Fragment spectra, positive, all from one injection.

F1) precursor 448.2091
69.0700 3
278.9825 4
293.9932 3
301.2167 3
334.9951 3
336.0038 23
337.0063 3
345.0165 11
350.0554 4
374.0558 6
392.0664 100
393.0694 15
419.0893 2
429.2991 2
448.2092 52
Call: The ion is C25H31NNaO5+. Another ion of the same compound would help confirm this. Much of the strong signal is not assigned to this ion. Retention time: 7.4 min.

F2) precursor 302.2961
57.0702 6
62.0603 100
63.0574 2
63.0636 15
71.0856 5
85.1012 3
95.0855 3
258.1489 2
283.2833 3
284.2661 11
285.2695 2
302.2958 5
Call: Fragments with one fitting formula: 62.0603 C2H8NO+, 57.0702 C4H9+. No confident formula. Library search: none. Retention time: 7.4 min.

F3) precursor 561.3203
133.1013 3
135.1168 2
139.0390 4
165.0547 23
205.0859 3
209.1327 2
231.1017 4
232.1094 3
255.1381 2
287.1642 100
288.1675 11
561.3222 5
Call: Tentative formulas, best first: C35H45O6+, score 0.40; C27H49N2O8S+, score 0.29. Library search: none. Retention time: 7.8 min.

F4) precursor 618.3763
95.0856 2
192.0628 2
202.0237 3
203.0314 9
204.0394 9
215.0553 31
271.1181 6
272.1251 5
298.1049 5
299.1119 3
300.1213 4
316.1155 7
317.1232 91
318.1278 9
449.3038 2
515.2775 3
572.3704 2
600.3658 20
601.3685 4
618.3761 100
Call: Mass differences fit H2O to 600.3658. Tentative formulas, best first: C31H57NO9P+, score 0.84. If right, neutral C31H56NO9P, [M+H]+. Under C31H57NO9P+: fragments: 600.3658 C31H55NO8P+, 316.1155 C10H23NO8P+, 298.1049 C10H21NO7P+, 272.1251 C9H23NO6P+, 271.1181 C13H19O6+, 215.0553 C9H11O6+, 203.0314 C4H12O7P+. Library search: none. Retention time: 8.2 min.

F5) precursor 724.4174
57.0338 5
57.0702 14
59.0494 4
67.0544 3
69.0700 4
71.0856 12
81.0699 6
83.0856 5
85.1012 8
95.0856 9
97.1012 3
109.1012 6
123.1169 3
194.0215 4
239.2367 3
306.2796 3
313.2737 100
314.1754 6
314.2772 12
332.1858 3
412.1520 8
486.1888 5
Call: Fragments with one fitting formula: 109.1012 C8H13+, 95.0856 C7H11+, 85.1012 C6H13+, 83.0856 C6H11+, 81.0699 C6H9+, 71.0856 C5H11+, 57.0702 C4H9+. Tentative formulas, best first: C40H58N3O9+, score 0.32. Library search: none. Retention time: 9.1 min.

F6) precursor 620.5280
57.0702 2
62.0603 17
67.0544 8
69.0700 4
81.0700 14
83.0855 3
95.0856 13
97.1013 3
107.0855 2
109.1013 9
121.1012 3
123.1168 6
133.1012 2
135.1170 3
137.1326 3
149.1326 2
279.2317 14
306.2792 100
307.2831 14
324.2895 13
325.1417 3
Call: Tentative composition C38H70NO5+. Retention time: 9.2 min.
Annotated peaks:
62.0603: C2H8NO+
67.0544: C5H7+
81.0700: C6H9+
95.0856: C7H11+
109.1013: C8H13+
123.1168: C9H15+
279.2317: C18H31O2+
306.2792: C20H36NO+
324.2895: C20H38NO2+

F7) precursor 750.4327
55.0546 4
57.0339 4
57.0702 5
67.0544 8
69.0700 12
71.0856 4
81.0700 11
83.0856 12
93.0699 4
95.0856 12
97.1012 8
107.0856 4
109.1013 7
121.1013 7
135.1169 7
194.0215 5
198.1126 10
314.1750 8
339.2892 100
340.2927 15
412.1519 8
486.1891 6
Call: Tentative formulas, best first: C42H60N3O9+, score 0.65. If right, neutral C42H59N3O9, [M+H]+. Under C42H60N3O9+: fragments: 339.2892 C21H39O3+, 314.1750 C19H24NO3+, 198.1126 C10H16NO3+, 135.1169 C10H15+, 121.1013 C9H13+, 109.1013 C8H13+, 97.1012 C7H13+, 95.0856 C7H11+, 83.0856 C6H11+, 81.0700 C6H9+, 69.0700 C5H9+, 67.0544 C5H7+, 57.0702 C4H9+, 55.0546 C4H7+. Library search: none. Retention time: 9.4 min.

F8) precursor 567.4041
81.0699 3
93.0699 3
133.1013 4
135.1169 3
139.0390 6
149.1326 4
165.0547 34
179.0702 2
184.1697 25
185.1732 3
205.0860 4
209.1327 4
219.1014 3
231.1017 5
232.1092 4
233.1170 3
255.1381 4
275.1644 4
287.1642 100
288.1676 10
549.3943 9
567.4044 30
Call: Likely formula C36H54O5 ([M+H]+, ion C36H55O5+). Retention time: 9.7 min.
Annotated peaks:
139.0390: C7H7O3+
149.1326: C11H17+
165.0547: C9H9O3+
205.0860: C12H13O3+
209.1327: C16H17+
231.1017: C14H15O3+
275.1644: C17H23O3+
287.1642: C18H23O3+
549.3943: C36H53O4+
567.4044: precursor

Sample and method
Source: Alternaria
Acquired on: Q Exactive
Extract: ethyl acetate
Method: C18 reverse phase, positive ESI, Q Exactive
Time: 3 weeks
Material: fungal culture extract
Title: Chemical and Genetic Fungal Diversity
Repository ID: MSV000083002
